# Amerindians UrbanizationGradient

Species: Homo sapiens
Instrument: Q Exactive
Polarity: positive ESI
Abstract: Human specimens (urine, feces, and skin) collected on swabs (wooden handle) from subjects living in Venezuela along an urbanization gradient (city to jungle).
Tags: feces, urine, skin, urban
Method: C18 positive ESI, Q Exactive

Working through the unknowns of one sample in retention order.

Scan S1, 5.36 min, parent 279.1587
233.133; 8.0 / 149.023; 100.0 "C8H5O3+ (loss of C8H18O)" / 117.070; 6.3 "C9H9+ (loss of C7H14O4)" / 105.070; 7.2 "C8H9+ (loss of C8H14O4)" / 91.054; 8.8 "C7H7+ (loss of C9H16O4)" / 57.070; 17.8 "C4H9+"
Annotation: Ion C16H23O4+, likely [M+H]+ of C16H22O4; structure open. Likely class: Benzene and substituted derivatives. Estimated probability 0.86.
Chance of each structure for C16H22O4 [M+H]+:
0.25 O=C1CCC2(CC1)OOC1(O2)C2CC3CC(C2)CC1C3
0.12 Diisobutyl phthalate, CC(C)COC(=O)c1ccccc1C(=O)OCC(C)C
0.09 Dibutyl phthalate, CCCCOC(=O)c1ccccc1C(=O)OCCCC
0.54 something else

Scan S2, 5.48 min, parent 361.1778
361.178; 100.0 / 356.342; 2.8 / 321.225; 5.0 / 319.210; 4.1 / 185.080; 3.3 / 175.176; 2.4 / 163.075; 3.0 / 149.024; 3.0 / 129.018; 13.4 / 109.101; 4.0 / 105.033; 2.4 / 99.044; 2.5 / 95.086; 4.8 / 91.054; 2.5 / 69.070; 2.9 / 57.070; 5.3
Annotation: Tentative composition C22H26NaO3+. This ion alone may not settle the call.

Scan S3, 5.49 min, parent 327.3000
310.310; 14.9 / 282.278; 41.2 "C18H36NO+ (loss of CH3NO)" / 123.117; 9.0 "C9H15+" / 121.101; 9.8 "C9H13+" / 109.101; 13.0 "C8H13+" / 97.101; 19.6 "C7H13+" / 95.086; 22.2 "C7H11+" / 95.016; 29.6 / 89.071; 41.0 "C3H9N2O+" / 89.060; 11.8 / 85.101; 10.0 "C6H13+" / 83.085; 15.4 "C6H11+" / 81.070; 16.1 "C6H9+" / 72.045; 43.7 "C3H6NO+" / 71.086; 9.7 "C5H11+" / 71.061; 100.0 "C3H7N2+" / 69.070; 15.3 "C5H9+" / 57.070; 16.7 "C4H9+"
Annotation: Ion C19H39N2O2+, likely [M+H]+ of C19H38N2O2; structure open. Estimated probability 0.82.
